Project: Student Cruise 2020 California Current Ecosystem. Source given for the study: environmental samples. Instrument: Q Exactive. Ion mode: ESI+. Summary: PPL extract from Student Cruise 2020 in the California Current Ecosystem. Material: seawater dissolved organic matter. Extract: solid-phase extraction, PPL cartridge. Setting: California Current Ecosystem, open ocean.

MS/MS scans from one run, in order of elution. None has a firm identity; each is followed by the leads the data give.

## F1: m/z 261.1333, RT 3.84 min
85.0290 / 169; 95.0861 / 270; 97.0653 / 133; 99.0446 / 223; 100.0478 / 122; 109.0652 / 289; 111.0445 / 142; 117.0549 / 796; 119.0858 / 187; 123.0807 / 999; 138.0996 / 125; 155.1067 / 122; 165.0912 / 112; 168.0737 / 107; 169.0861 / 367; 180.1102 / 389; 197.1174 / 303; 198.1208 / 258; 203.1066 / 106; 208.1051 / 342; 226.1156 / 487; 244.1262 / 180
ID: C12H21O6+; most likely C12H20O6 as [M+H]+. No structure assigned.
Fragment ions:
  197.1174 C11H17O3+
  169.0861 C9H13O3+
  165.0912 C10H13O2+
  155.1067 C9H15O2+
  119.0858 C9H11+
  117.0549 C5H9O3+
  111.0445 C6H7O2+
  109.0652 C7H9O+
  99.0446 C5H7O2+
  97.0653 C6H9O+
  95.0861 C7H11+
  85.0290 C4H5O2+

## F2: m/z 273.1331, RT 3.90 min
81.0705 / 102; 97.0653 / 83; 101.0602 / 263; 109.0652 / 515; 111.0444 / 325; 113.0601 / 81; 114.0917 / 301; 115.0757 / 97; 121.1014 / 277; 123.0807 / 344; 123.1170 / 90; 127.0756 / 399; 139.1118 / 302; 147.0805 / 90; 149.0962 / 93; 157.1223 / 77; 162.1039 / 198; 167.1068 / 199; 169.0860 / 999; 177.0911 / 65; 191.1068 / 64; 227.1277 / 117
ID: C13H21O6+; most likely C13H20O6 as [M+H]+. No structure assigned.
Fragment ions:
  227.1277 C12H19O4+
  191.1068 C12H15O2+
  177.0911 C11H13O2+
  169.0860 C9H13O3+
  167.1068 C10H15O2+
  162.1039 C11H14O+•
  157.1223 C9H17O2+
  149.0962 C10H13O+
  147.0805 C10H11O+
  139.1118 C9H15O+
  127.0756 C7H11O2+
  115.0757 C6H11O2+
  113.0601 C6H9O2+
  111.0444 C6H7O2+
  109.0652 C7H9O+
  101.0602 C5H9O2+
  97.0653 C6H9O+
  81.0705 C6H9+

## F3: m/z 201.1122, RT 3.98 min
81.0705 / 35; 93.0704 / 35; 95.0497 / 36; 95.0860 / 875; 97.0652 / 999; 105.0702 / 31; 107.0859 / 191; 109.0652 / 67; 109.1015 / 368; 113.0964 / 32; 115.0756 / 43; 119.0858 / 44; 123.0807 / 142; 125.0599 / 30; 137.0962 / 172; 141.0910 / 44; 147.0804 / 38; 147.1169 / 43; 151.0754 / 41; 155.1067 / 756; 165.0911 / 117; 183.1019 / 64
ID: C10H17O4+; most likely C10H16O4 as [M+H]+. No structure assigned.
Fragment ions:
  183.1019 C10H15O3+
  165.0911 C10H13O2+
  155.1067 C9H15O2+
  151.0754 C9H11O2+
  141.0910 C8H13O2+
  119.0858 C9H11+
  115.0756 C6H11O2+
  109.1015 C8H13+
  109.0652 C7H9O+
  107.0859 C8H11+
  97.0652 C6H9O+
  95.0860 C7H11+

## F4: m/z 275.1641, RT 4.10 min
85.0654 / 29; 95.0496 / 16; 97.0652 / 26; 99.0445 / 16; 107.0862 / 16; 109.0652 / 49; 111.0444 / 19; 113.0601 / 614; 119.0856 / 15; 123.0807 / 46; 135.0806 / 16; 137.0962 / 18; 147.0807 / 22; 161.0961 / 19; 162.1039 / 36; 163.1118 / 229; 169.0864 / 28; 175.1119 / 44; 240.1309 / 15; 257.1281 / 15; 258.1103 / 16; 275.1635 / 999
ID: Tentative composition C17H23O3+. This spectrum alone may not be enough to confirm it.
Fragment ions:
  275.1635 C17H23O3+ precursor
  175.1119 C12H15O+
  169.0864 C9H13O3+
  163.1118 C11H15O+
  113.0601 C6H9O2+
  109.0652 C7H9O+
  97.0652 C6H9O+
  85.0654 C5H9O+

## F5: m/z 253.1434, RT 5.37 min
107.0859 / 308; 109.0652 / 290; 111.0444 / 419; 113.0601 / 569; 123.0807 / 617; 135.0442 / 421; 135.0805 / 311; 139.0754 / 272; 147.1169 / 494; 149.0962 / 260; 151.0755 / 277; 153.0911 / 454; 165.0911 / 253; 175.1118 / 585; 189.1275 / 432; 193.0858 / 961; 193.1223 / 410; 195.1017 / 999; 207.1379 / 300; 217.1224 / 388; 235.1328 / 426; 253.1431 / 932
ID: C14H21O4+; most likely C14H20O4 as [M+H]+. No structure assigned.
Fragment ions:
  253.1431 C14H21O4+ precursor
  235.1328 C14H19O3+
  217.1224 C14H17O2+
  207.1379 C13H19O2+
  195.1017 C11H15O3+
  193.1223 C12H17O2+
  193.0858 C11H13O3+
  189.1275 C13H17O+
  175.1118 C12H15O+
  165.0911 C10H13O2+
  153.0911 C9H13O2+
  151.0755 C9H11O2+
  149.0962 C10H13O+
  147.1169 C11H15+
  139.0754 C8H11O2+
  135.0442 C8H7O2+
  113.0601 C6H9O2+
  111.0444 C6H7O2+
  109.0652 C7H9O+
  107.0859 C8H11+

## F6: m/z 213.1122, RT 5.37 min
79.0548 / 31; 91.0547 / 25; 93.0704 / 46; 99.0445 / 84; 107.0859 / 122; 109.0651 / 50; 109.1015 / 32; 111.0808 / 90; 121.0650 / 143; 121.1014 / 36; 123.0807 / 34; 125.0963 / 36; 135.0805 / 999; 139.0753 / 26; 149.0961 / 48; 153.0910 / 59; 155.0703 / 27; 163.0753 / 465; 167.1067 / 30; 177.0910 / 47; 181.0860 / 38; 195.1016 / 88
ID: C11H17O4+; most likely C11H16O4 as [M+H]+. No structure assigned.
Fragment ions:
  195.1016 C11H15O3+
  177.0910 C11H13O2+
  163.0753 C10H11O2+
  153.0910 C9H13O2+
  149.0961 C10H13O+
  121.0650 C8H9O+
  111.0808 C7H11O+
  109.0651 C7H9O+
  107.0859 C8H11+
  99.0445 C5H7O2+
  93.0704 C7H9+

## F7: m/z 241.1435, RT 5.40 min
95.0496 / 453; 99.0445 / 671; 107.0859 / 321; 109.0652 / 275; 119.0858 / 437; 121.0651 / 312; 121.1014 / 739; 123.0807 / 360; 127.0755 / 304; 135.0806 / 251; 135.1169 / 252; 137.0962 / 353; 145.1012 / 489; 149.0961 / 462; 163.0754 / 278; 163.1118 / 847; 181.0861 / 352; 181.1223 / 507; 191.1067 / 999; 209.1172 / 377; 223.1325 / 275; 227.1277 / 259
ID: C13H21O4+; most likely C13H20O4 as [M+H]+. No structure assigned. A better scan would help confirm this.
Fragment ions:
  227.1277 C12H19O4+
  209.1172 C12H17O3+
  191.1067 C12H15O2+
  181.1223 C11H17O2+
  181.0861 C10H13O3+
  163.1118 C11H15O+
  163.0754 C10H11O2+
  149.0961 C10H13O+
  145.1012 C11H13+
  127.0755 C7H11O2+
  121.0651 C8H9O+
  119.0858 C9H11+
  109.0652 C7H9O+
  107.0859 C8H11+
  99.0445 C5H7O2+
  95.0496 C6H7O+

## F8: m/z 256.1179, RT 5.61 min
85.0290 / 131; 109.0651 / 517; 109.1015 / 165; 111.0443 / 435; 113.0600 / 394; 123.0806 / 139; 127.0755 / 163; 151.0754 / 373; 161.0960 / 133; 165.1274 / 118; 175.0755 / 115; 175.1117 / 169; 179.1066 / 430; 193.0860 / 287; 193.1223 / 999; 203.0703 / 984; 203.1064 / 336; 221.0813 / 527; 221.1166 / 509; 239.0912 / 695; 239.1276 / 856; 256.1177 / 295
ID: C12H18NO5+; most likely C12H14O5 as [M+NH4]+. No structure assigned.
Fragment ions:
  256.1177 C12H18NO5+ precursor
  239.0912 C12H15O5+
  221.0813 C12H13O4+
  203.0703 C12H11O3+
  193.0860 C11H13O3+
  179.1066 C11H15O2+
  175.0755 C11H11O2+
  165.1274 C11H17O+
  161.0960 C11H13O+
  151.0754 C9H11O2+
  127.0755 C7H11O2+
  113.0600 C6H9O2+
  111.0443 C6H7O2+
  109.1015 C8H13+
  109.0651 C7H9O+
  85.0290 C4H5O2+

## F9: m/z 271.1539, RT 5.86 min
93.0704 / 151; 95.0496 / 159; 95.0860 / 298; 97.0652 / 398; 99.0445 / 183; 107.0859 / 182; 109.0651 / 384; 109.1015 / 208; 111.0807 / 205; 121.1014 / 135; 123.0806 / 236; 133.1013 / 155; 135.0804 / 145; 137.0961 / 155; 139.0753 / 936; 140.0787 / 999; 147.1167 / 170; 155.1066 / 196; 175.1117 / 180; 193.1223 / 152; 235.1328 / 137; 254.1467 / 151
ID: C14H23O5+; most likely C14H22O5 as [M+H]+. No structure assigned.
Fragment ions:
  235.1328 C14H19O3+
  193.1223 C12H17O2+
  175.1117 C12H15O+
  155.1066 C9H15O2+
  147.1167 C11H15+
  139.0753 C8H11O2+
  111.0807 C7H11O+
  109.1015 C8H13+
  109.0651 C7H9O+
  107.0859 C8H11+
  99.0445 C5H7O2+
  97.0652 C6H9O+
  95.0860 C7H11+
  95.0496 C6H7O+
  93.0704 C7H9+

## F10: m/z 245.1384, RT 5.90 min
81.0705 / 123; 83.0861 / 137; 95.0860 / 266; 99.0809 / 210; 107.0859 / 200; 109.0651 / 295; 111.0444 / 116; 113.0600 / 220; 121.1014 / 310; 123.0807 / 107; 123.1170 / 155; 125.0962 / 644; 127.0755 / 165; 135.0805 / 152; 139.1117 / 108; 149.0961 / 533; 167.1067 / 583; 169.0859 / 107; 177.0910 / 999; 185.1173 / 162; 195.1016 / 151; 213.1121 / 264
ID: C12H21O5+; most likely C12H20O5 as [M+H]+. No structure assigned.
Fragment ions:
  213.1121 C11H17O4+
  195.1016 C11H15O3+
  185.1173 C10H17O3+
  177.0910 C11H13O2+
  169.0859 C9H13O3+
  167.1067 C10H15O2+
  149.0961 C10H13O+
  139.1117 C9H15O+
  127.0755 C7H11O2+
  113.0600 C6H9O2+
  111.0444 C6H7O2+
  109.0651 C7H9O+
  107.0859 C8H11+
  99.0809 C6H11O+
  95.0860 C7H11+
  83.0861 C6H11+
  81.0705 C6H9+

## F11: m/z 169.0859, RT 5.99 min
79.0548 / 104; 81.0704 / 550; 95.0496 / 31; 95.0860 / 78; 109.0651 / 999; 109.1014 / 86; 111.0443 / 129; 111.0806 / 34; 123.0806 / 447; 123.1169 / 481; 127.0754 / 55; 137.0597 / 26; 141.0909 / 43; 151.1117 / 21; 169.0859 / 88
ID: C9H13O3+; most likely C9H12O3 as [M+H]+. No structure assigned.
Fragment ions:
  169.0859 C9H13O3+ precursor
  141.0909 C8H13O2+
  127.0754 C7H11O2+
  111.0443 C6H7O2+
  109.0651 C7H9O+
  95.0860 C7H11+
  81.0704 C6H9+
  79.0548 C6H7+

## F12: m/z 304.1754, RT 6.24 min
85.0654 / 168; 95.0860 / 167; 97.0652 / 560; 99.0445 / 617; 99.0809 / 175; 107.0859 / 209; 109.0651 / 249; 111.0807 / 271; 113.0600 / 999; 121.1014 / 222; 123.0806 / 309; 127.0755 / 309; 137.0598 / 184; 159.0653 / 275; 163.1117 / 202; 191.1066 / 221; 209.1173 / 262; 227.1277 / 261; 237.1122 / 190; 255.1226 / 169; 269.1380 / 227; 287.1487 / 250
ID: C14H26NO6+; most likely C14H22O6 as [M+NH4]+. No structure assigned.
Fragment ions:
  255.1226 C13H19O5+
  237.1122 C13H17O4+
  227.1277 C12H19O4+
  209.1173 C12H17O3+
  191.1066 C12H15O2+
  163.1117 C11H15O+
  159.0653 C7H11O4+
  137.0598 C8H9O2+
  127.0755 C7H11O2+
  113.0600 C6H9O2+
  111.0807 C7H11O+
  109.0651 C7H9O+
  107.0859 C8H11+
  99.0809 C6H11O+
  99.0445 C5H7O2+
  97.0652 C6H9O+
  95.0860 C7H11+
  85.0654 C5H9O+

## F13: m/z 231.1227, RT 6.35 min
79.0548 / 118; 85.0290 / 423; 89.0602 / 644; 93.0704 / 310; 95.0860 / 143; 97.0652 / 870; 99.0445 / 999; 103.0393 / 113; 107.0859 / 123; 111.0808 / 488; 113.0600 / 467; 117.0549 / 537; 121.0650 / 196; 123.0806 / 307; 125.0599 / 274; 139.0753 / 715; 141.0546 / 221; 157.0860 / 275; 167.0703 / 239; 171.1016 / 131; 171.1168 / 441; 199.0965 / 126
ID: C11H19O5+; most likely C11H18O5 as [M+H]+. No structure assigned.
Fragment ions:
  199.0965 C10H15O4+
  171.1016 C9H15O3+
  167.0703 C9H11O3+
  157.0860 C8H13O3+
  141.0546 C7H9O3+
  139.0753 C8H11O2+
  125.0599 C7H9O2+
  121.0650 C8H9O+
  117.0549 C5H9O3+
  113.0600 C6H9O2+
  111.0808 C7H11O+
  107.0859 C8H11+
  103.0393 C4H7O3+
  99.0445 C5H7O2+
  97.0652 C6H9O+
  95.0860 C7H11+
  93.0704 C7H9+
  89.0602 C4H9O2+
  85.0290 C4H5O2+
  79.0548 C6H7+

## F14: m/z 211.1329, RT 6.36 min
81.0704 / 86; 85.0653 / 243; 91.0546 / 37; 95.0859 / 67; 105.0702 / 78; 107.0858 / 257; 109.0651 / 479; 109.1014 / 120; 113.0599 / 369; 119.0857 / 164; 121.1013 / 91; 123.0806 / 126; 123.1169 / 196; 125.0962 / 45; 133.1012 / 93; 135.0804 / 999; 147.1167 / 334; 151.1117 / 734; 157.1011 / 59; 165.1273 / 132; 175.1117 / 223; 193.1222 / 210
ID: C12H19O3+; most likely C12H18O3 as [M+H]+. No structure assigned.
Fragment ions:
  193.1222 C12H17O2+
  175.1117 C12H15O+
  165.1273 C11H17O+
  157.1011 C12H13+
  151.1117 C10H15O+
  147.1167 C11H15+
  119.0857 C9H11+
  113.0599 C6H9O2+
  109.1014 C8H13+
  109.0651 C7H9O+
  107.0858 C8H11+
  105.0702 C8H9+
  95.0859 C7H11+
  85.0653 C5H9O+
  81.0704 C6H9+

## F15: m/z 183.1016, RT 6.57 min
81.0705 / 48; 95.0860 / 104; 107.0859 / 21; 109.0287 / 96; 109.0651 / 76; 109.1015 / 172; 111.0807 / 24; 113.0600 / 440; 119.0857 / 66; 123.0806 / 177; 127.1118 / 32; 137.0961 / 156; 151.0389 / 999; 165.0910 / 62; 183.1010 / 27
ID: C10H15O3+; most likely C10H14O3 as [M+H]+. No structure assigned.
Fragment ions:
  183.1010 C10H15O3+ precursor
  165.0910 C10H13O2+
  119.0857 C9H11+
  113.0600 C6H9O2+
  109.1015 C8H13+
  109.0651 C7H9O+
  109.0287 C6H5O2+
  95.0860 C7H11+
  81.0705 C6H9+

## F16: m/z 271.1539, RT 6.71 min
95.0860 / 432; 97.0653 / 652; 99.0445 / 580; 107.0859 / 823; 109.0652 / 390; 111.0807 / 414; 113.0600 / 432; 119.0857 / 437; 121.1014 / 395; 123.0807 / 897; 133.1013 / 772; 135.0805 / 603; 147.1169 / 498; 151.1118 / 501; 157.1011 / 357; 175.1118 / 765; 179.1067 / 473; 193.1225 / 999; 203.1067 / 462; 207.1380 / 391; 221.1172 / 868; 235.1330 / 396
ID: C14H23O5+; most likely C14H22O5 as [M+H]+. No structure assigned.
Fragment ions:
  235.1330 C14H19O3+
  221.1172 C13H17O3+
  207.1380 C13H19O2+
  203.1067 C13H15O2+
  193.1225 C12H17O2+
  179.1067 C11H15O2+
  175.1118 C12H15O+
  157.1011 C12H13+
  151.1118 C10H15O+
  147.1169 C11H15+
  119.0857 C9H11+
  113.0600 C6H9O2+
  111.0807 C7H11O+
  109.0652 C7H9O+
  107.0859 C8H11+
  99.0445 C5H7O2+
  97.0653 C6H9O+
  95.0860 C7H11+

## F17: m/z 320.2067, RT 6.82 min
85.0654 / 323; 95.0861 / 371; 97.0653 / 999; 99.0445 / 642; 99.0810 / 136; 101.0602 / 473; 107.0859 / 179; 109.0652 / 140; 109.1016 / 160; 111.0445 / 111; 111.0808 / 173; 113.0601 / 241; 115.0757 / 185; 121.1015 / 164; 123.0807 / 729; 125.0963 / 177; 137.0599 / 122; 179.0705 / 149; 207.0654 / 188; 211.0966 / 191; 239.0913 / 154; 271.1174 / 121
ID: C15H30NO6+; most likely C15H26O6 as [M+NH4]+. No structure assigned.
Structure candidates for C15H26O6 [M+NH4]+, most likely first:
  0.22 CC1(C)OCC(C2OC(C)(C)OC2C2COC(C)(C)O2)O1
  0.04 CC1(C)OCC(C2OC(C)(C)OC3COC(C)(C)OC32)O1
  0.74 none of these
Fragment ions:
  137.0599 C8H9O2+
  115.0757 C6H11O2+
  113.0601 C6H9O2+
  111.0808 C7H11O+
  111.0445 C6H7O2+
  109.1016 C8H13+
  109.0652 C7H9O+
  107.0859 C8H11+
  101.0602 C5H9O2+
  99.0810 C6H11O+
  99.0445 C5H7O2+
  97.0653 C6H9O+
  95.0861 C7H11+
  85.0654 C5H9O+

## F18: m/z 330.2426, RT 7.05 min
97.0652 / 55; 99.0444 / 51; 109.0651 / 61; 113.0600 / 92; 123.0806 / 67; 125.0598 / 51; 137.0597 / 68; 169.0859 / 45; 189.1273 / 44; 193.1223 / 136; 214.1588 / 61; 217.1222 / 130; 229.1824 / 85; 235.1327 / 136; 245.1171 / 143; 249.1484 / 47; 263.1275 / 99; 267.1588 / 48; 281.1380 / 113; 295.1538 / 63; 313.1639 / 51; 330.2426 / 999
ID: Tentative composition C21H32NO2+.
Fragment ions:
  330.2426 C21H32NO2+ precursor
  229.1824 C16H23N+•
  217.1222 C14H17O2+
  214.1588 C15H20N+
  193.1223 C12H17O2+
  189.1273 C13H17O+
  137.0597 C8H9O2+
  125.0598 C7H9O2+
  113.0600 C6H9O2+
  109.0651 C7H9O+
  99.0444 C5H7O2+
  97.0652 C6H9O+

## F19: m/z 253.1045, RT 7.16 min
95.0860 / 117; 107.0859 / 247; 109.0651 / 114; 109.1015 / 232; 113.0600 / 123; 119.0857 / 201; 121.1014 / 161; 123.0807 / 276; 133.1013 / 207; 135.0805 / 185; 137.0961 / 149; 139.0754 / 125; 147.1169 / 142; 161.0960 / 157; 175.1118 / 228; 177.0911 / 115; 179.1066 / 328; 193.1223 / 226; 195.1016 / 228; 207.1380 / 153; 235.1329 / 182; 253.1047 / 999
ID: C11H18NaO5+; most likely C11H18O5 as [M+Na]+. No structure assigned. Another ion of the same compound would help confirm this.
Fragment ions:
  253.1047 C11H18NaO5+ precursor
  195.1016 C11H15O3+
  179.1066 C11H15O2+
  177.0911 C11H13O2+
  161.0960 C11H13O+
  139.0754 C8H11O2+
  119.0857 C9H11+
  113.0600 C6H9O2+
  109.1015 C8H13+
  109.0651 C7H9O+
  107.0859 C8H11+
  95.0860 C7H11+

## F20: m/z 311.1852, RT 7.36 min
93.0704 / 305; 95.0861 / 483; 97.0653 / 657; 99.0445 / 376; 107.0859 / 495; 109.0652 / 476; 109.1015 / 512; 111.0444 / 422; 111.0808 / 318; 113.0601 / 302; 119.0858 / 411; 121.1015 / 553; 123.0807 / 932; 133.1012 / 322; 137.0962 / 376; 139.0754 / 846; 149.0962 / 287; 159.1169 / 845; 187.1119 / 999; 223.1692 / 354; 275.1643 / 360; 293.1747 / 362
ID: Ion formula C17H27O5+; adduct and structure open.
Fragment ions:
  293.1747 C17H25O4+
  275.1643 C17H23O3+
  223.1692 C14H23O2+
  159.1169 C12H15+
  149.0962 C10H13O+
  139.0754 C8H11O2+
  119.0858 C9H11+
  113.0601 C6H9O2+
  111.0808 C7H11O+
  111.0444 C6H7O2+
  109.1015 C8H13+
  109.0652 C7H9O+
  107.0859 C8H11+
  99.0445 C5H7O2+
  97.0653 C6H9O+
  95.0861 C7H11+
  93.0704 C7H9+

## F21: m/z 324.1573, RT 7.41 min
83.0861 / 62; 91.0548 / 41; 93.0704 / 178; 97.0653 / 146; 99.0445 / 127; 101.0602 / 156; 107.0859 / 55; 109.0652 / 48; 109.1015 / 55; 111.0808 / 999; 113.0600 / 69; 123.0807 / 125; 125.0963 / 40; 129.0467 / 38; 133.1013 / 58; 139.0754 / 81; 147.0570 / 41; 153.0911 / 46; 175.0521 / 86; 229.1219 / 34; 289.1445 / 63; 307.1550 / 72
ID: By mass alone: 113.0600 C6H9O2+, 111.0808 C7H11O+, 109.1015 C8H13+, 107.0859 C8H11+, 101.0602 C5H9O2+, 99.0445 C5H7O2+, 97.0653 C6H9O+, 93.0704 C7H9+, 83.0861 C6H11+. No formula scored well. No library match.

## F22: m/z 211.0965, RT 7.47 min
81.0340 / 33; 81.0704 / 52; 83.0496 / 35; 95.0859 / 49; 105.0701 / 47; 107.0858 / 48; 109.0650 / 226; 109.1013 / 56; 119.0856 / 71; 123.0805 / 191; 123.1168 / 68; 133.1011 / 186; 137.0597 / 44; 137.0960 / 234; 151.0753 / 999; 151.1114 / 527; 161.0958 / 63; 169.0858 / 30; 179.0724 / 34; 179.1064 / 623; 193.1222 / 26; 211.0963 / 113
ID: Tentative composition C11H15O4+. This spectrum alone may not be enough to confirm it.
Fragment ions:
  211.0963 C11H15O4+ precursor
  151.0753 C9H11O2+
  137.0597 C8H9O2+
  119.0856 C9H11+
  109.1013 C8H13+
  109.0650 C7H9O+
  107.0858 C8H11+
  105.0701 C8H9+
  95.0859 C7H11+
  81.0704 C6H9+
